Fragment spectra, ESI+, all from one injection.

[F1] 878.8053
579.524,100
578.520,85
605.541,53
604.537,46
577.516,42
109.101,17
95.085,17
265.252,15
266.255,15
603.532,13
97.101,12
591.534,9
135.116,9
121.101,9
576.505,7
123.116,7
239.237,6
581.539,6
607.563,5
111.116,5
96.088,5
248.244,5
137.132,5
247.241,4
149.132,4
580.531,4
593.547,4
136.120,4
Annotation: Tentative composition C55H106NO6+. What was isolated is the M+2 isotope of that ion. Observed at 28.5 min.

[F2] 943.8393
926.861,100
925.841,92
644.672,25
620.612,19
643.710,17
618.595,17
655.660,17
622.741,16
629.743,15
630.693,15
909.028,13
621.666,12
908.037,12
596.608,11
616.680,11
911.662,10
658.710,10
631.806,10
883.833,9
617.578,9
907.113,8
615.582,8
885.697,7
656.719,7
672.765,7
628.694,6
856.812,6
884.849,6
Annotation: Tentative composition C59H111N2O6+. This ion alone may not settle the call. Observed at 28.5 min.

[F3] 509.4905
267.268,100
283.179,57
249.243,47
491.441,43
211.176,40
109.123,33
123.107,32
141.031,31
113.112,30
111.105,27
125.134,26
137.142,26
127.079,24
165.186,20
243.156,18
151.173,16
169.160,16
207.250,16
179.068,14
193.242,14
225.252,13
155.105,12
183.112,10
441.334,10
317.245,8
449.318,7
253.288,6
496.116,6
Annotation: Tentative composition C33H65O3+. Some main peaks are unassigned, so the spectrum may be mixed. Observed at 28.6 min.

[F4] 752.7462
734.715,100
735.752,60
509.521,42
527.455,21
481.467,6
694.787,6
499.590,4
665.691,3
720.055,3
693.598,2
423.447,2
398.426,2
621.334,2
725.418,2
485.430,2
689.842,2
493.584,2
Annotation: Tentative composition C48H98NO4+. Observed at 28.6 min.

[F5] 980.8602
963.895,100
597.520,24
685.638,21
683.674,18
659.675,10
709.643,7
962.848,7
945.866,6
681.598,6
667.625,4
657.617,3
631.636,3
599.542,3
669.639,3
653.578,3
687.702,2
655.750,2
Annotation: Tentative composition C63H114NO6+. Some main peaks are unassigned, so the spectrum may be mixed. Observed at 28.7 min.

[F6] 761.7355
521.529,100 = C35H69O2+
533.542,47
703.654,11 = C46H87O4+ loss of C4H10
519.565,6
743.801,6
685.690,4
299.220,4
667.641,3
535.573,3
Annotation: Tentative composition C50H97O4+. Observed at 28.7 min.

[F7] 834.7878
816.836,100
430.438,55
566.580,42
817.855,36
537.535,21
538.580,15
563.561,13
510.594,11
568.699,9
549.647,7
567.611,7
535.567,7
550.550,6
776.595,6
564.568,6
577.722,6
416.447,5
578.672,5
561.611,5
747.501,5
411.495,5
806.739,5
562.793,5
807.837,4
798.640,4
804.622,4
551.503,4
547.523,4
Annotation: Tentative composition C53H104NO5+. Observed at 28.8 min.

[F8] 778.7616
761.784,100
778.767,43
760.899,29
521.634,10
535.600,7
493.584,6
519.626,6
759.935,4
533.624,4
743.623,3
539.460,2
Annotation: Tentative composition C50H100NO4+. This scan alone may not settle the call. Some main peaks are unassigned, so the spectrum may be mixed. Observed at 28.8 min.

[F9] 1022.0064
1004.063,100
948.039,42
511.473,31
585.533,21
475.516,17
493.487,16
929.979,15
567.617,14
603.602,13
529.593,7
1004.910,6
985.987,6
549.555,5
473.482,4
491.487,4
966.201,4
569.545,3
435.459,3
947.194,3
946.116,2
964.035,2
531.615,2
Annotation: Tentative composition C66H133O6+. This scan alone may not settle the call. Some main peaks are unassigned, so the spectrum may be mixed. Observed at 28.9 min.

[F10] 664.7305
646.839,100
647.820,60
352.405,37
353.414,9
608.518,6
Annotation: Reads as inorganic or metal-containing ion. Observed at 28.9 min.

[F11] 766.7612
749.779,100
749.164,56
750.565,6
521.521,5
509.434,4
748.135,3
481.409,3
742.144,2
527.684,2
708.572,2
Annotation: Tentative composition C49H100NO4+. Some main peaks are unassigned, so the spectrum may be mixed. Observed at 28.9 min.

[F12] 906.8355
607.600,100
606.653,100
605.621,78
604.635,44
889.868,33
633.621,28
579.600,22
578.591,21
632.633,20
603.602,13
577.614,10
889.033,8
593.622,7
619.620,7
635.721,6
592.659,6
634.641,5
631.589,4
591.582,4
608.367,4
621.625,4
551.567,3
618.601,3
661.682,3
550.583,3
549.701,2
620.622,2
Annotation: Composition C57H110NO6+; not identified further. Likely class: Glycerolipids. What was isolated is the M+2 isotope of that ion. Observed at 28.9 min.

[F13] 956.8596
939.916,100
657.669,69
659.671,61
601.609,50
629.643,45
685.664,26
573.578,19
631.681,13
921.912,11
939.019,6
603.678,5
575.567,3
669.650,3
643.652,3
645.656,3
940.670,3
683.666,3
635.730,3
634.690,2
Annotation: Tentative composition C61H114NO6+. Observed at 28.9 min.

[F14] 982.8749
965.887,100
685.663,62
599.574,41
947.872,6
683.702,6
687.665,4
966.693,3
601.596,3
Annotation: Tentative composition C63H116NO6+. This scan alone may not settle the call. Observed at 29.0 min.

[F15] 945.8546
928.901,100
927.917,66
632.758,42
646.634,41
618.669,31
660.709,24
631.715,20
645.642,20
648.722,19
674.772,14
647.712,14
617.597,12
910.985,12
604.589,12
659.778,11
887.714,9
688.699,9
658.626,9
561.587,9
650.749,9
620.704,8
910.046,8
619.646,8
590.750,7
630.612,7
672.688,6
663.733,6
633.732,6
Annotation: Tentative composition C59H113N2O6+. This ion alone may not settle the call. Observed at 29.0 min.

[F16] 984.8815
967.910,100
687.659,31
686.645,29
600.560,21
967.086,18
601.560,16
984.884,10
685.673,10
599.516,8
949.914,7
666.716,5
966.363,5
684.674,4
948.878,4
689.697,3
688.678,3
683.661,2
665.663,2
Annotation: Tentative composition C63H116NO6+. What was isolated is the M+2 isotope of that ion. Observed at 29.1 min.

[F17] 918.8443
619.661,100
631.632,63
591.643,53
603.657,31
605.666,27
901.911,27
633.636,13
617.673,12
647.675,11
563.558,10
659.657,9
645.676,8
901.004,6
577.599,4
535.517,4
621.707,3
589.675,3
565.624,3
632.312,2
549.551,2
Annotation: Tentative composition C58H112NO6+. Observed at 29.1 min.

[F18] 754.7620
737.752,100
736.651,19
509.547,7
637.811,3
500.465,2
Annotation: Tentative composition C48H100NO4+. This ion alone may not settle the call. Observed at 29.1 min.

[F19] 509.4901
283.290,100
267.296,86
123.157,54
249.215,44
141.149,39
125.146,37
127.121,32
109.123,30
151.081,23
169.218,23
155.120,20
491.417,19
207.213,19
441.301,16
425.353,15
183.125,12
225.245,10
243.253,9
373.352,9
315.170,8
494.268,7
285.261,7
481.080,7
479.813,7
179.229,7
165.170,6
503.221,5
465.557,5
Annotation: Tentative composition C33H65O3+. This scan alone may not settle the call. Some main peaks are unassigned, so the spectrum may be mixed. Observed at 29.2 min.

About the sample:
Source given for the study: soil microbial community
MS platform: LTQ Orbitrap Velos Pro
Sample metadata: method: LC-MS/MS positive mode, reversed-phase lipidomics; treatment: rewetting with water to 19% gravimetric water; time: 10 min after wet-up; material: arid grassland soil
Dataset: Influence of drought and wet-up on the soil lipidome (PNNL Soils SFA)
Tags: soil lipidomics, drought, wet-up
